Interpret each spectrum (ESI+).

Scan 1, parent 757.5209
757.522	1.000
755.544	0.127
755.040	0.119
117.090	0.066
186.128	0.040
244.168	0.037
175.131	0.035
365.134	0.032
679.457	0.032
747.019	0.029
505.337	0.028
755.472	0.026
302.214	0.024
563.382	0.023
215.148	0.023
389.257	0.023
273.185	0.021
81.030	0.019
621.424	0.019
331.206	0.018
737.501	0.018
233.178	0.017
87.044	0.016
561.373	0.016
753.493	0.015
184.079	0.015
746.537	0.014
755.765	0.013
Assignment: Ion formula probably C41H75NO9P+. The selected precursor is its M+1 isotope peak. Observed at 8.4 min.

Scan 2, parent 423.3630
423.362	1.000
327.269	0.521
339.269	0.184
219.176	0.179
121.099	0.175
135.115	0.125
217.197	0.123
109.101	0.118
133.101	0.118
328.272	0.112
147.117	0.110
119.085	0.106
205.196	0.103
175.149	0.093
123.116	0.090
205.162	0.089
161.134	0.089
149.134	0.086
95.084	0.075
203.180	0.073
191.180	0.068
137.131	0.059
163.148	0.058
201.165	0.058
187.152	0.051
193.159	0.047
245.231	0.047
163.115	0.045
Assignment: Likely formula C30H46O ([M+H]+, ion C30H47O+). Observed at 8.4 min.

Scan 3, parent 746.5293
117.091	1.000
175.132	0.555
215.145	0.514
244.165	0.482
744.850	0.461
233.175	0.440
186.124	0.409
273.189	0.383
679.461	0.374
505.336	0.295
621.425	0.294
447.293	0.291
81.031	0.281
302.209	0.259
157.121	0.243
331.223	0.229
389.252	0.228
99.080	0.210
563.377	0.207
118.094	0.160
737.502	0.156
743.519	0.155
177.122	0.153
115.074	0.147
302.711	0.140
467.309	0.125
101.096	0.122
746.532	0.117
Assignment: Fragments with one fitting formula: 117.091 C6H13O2+, 99.080 C6H11O+. Observed at 8.4 min.

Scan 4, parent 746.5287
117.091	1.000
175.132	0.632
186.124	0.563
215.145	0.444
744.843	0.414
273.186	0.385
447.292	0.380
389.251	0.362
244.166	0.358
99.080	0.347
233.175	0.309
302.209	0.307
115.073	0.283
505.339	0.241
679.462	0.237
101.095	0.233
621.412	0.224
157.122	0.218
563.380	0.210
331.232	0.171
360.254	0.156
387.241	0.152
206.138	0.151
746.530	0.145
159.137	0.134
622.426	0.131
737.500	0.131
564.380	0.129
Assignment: Fragments with one fitting formula: 117.091 C6H13O2+, 99.080 C6H11O+. Observed at 8.4 min.

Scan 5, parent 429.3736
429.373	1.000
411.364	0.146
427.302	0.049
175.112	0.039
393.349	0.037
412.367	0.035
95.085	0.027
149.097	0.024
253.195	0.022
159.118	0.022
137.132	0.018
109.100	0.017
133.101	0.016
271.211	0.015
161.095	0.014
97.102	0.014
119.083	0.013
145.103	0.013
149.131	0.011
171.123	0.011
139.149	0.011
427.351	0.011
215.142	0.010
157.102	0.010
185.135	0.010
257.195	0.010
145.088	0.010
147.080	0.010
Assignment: Ion formula probably C29H49O2+. Observed at 8.5 min.

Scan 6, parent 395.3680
395.368	1.000 C29H47+ precursor
145.101	0.145 C11H13+
159.117	0.111 C12H15+
133.101	0.087 C10H13+
81.069	0.072 C6H9+
147.117	0.068 C11H15+
173.133	0.044 C13H17+
95.085	0.039 C7H11+
131.085	0.034 C10H11+
161.132	0.030 C12H17+
85.100	0.029 C6H13+
97.101	0.028 C7H13+
111.117	0.028 C8H15+
255.210	0.028 C19H27+
275.275	0.028
241.196	0.027 C18H25+
119.085	0.026 C9H11+
213.164	0.026
199.148	0.025 C15H19+
107.085	0.025 C8H11+
157.101	0.023 C12H13+
109.100	0.023 C8H13+
289.291	0.022
105.070	0.021 C8H9+
185.133	0.020
227.179	0.019 C17H23+
201.165	0.019
121.101	0.018 C9H13+
Assignment: Ion formula probably C29H47+. Observed at 8.4 min.
Chance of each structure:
  Ikshusterol, CCC(CCC(C)C1CCC2C3C(O)C=C4CC(O)CCC4(C)C3CCC12C)C(C)C as [M+H-2H2O]+ (19%)
  Stigmast-4-ene-3,6-diol, CCC(CCC(C)C1CCC2C3CC(O)C4=CC(O)CCC4(C)C3CCC12C)C(C)C as [M+H-2H2O]+ (4%)
  CCC(CCC(C)C1CCC2C3C=CC4=CC=CCC4(C)C3CCC12C)C(C)C as [M+H]+ (4%)
  not listed (73%)

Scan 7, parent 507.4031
223.132	1.000 C13H19O3+
507.404	0.866 C29H56NaO5+ precursor
505.301	0.107
504.378	0.081
505.386	0.076
156.070	0.074
504.292	0.072
211.104	0.069
401.309	0.069
302.218	0.060
327.182	0.060
147.082	0.058
267.271	0.058
365.137	0.058
489.351	0.058
504.325	0.058
319.171	0.056
386.996	0.054
488.310	0.053
137.005	0.051
203.142	0.049 C14H19O+
288.012	0.049
293.141	0.049
380.242	0.049
81.069	0.047 C6H9+
95.051	0.047
447.273	0.047
153.088	0.046 C7H14NaO2+
Assignment: Likely formula C29H56O5 ([M+Na]+, ion C29H56NaO5+). This scan alone may not settle the call. Observed at 8.5 min.

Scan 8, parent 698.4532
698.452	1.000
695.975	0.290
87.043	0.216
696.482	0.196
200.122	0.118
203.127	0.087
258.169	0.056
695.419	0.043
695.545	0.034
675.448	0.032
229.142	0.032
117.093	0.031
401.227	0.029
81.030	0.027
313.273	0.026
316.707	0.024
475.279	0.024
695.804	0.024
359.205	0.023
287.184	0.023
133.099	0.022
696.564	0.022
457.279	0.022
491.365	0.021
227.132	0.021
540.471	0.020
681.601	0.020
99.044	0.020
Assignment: Fragments with one fitting formula: 99.044 C5H7O2+, 87.043 C4H7O2+. Observed at 8.5 min.

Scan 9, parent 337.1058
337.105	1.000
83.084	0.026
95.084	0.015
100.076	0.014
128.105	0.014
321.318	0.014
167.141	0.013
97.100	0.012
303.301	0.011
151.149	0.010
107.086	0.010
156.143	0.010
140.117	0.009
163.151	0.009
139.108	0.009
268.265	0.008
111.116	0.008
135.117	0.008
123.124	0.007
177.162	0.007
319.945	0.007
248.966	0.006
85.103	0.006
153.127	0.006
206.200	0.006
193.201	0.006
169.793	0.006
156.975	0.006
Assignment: Ion formula probably C18H18NaO5+. This scan alone may not settle the call. Observed at 8.4 min.

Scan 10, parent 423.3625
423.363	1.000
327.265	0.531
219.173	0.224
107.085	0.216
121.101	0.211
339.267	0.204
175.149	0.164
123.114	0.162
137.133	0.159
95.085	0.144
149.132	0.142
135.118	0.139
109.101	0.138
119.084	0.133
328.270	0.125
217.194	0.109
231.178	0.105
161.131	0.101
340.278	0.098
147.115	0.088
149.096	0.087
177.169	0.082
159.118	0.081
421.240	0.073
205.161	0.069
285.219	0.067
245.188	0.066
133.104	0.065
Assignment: Likely formula C30H46O ([M+H]+, ion C30H47O+). Observed at 8.4 min.

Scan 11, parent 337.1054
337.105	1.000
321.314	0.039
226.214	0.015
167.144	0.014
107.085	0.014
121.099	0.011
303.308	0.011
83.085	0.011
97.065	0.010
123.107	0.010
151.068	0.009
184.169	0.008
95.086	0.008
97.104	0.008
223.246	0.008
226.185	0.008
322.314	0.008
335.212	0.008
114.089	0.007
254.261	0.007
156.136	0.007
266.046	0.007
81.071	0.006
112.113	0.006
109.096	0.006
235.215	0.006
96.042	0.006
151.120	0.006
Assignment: Ion formula probably C18H18NaO5+. This scan alone may not settle the call. Observed at 8.4 min.

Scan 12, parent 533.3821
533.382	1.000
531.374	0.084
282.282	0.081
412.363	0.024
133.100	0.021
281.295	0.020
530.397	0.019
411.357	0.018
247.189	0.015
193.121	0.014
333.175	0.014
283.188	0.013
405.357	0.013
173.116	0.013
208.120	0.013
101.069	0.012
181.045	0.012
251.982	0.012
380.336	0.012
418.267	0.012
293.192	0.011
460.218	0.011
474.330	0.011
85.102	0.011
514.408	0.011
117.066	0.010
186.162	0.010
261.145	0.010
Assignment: Fragments with one fitting formula: 133.100 C10H13+, 85.102 C6H13+. Observed at 8.5 min.

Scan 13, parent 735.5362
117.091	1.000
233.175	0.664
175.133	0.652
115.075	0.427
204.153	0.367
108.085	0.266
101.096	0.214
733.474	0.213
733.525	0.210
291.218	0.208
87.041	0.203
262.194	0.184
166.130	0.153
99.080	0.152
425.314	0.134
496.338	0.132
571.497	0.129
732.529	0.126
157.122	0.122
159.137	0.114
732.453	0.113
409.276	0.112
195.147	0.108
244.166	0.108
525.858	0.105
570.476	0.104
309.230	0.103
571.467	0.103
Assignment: Fragments with one fitting formula: 157.122 C9H17O2+, 117.091 C6H13O2+, 101.096 C6H13O+. Observed at 8.4 min.

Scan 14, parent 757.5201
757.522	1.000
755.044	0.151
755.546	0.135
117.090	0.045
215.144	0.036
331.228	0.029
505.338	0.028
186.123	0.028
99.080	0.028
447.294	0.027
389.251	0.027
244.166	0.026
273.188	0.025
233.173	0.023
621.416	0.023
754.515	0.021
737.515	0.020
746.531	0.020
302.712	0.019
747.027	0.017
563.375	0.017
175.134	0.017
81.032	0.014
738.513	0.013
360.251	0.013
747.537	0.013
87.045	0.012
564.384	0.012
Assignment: Ion formula probably C41H75NO9P+. The selected precursor is its M+1 isotope peak. Observed at 8.4 min.

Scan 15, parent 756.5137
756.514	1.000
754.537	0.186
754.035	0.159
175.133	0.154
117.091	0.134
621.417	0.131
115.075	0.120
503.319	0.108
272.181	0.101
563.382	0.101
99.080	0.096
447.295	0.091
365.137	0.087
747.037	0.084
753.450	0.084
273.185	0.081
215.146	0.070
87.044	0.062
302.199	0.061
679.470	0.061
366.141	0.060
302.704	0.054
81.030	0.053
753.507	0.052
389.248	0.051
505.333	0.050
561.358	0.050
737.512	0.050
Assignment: Ion formula probably C41H75NO9P+. This scan alone may not settle the call. Observed at 8.5 min.

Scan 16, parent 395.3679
395.368	1.000 C29H47+ precursor
145.101	0.157 C11H13+
159.117	0.122 C12H15+
133.100	0.095 C10H13+
147.116	0.072 C11H15+
81.069	0.071 C6H9+
173.132	0.043 C13H17+
131.086	0.041 C10H11+
95.085	0.041 C7H11+
157.101	0.040 C12H13+
161.132	0.035 C12H17+
255.210	0.034 C19H27+
213.165	0.034
111.117	0.032 C8H15+
275.275	0.032
107.085	0.032 C8H11+
97.101	0.029 C7H13+
109.100	0.028 C8H13+
187.150	0.028
199.148	0.027 C15H19+
241.194	0.026 C18H25+
117.069	0.026 C9H9+
185.132	0.022 C14H17+
119.085	0.022 C9H11+
85.101	0.022 C6H13+
137.133	0.021 C10H17+
201.163	0.021 C15H21+
123.116	0.021 C9H15+
Assignment: Ion formula probably C29H47+. Observed at 8.4 min.
Chance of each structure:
  Ikshusterol, CCC(CCC(C)C1CCC2C3C(O)C=C4CC(O)CCC4(C)C3CCC12C)C(C)C as [M+H-2H2O]+ (19%)
  Stigmast-4-ene-3,6-diol, CCC(CCC(C)C1CCC2C3CC(O)C4=CC(O)CCC4(C)C3CCC12C)C(C)C as [M+H-2H2O]+ (4%)
  CCC(CCC(C)C1CCC2C3C=CC4=CC=CCC4(C)C3CCC12C)C(C)C as [M+H]+ (4%)
  not listed (73%)

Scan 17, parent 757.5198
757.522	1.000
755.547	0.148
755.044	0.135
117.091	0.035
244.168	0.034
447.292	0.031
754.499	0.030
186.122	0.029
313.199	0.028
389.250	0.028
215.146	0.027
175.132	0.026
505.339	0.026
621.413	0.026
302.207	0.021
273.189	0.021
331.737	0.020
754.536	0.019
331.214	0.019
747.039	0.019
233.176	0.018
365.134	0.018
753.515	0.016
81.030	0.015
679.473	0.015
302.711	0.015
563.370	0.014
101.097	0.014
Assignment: Ion formula probably C41H75NO9P+. The selected precursor is its M+1 isotope peak. Observed at 8.4 min.

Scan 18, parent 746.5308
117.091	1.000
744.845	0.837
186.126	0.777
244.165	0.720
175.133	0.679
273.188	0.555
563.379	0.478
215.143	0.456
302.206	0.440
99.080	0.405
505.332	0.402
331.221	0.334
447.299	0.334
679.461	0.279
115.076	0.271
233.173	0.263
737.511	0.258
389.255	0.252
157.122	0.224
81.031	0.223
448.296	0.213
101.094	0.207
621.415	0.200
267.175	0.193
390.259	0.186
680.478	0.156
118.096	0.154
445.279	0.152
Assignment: Fragments with one fitting formula: 157.122 C9H17O2+, 117.091 C6H13O2+, 115.076 C6H11O2+. Observed at 8.4 min.

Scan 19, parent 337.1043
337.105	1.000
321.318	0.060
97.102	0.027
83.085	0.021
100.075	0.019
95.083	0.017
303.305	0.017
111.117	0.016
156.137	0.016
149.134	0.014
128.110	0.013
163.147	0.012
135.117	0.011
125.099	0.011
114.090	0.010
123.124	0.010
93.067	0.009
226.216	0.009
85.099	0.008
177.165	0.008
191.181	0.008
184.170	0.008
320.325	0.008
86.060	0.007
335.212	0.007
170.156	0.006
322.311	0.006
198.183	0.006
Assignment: Ion formula probably C18H18NaO5+. This scan alone may not settle the call. Observed at 8.4 min.

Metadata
Organism: Homo sapiens
MS platform: maXis
Study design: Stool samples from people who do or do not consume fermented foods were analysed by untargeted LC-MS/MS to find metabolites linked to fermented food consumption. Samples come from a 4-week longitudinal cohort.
Material: feces
Study: Danone fermentation study
Tags: fecal, fermentation, fermented foods
Repository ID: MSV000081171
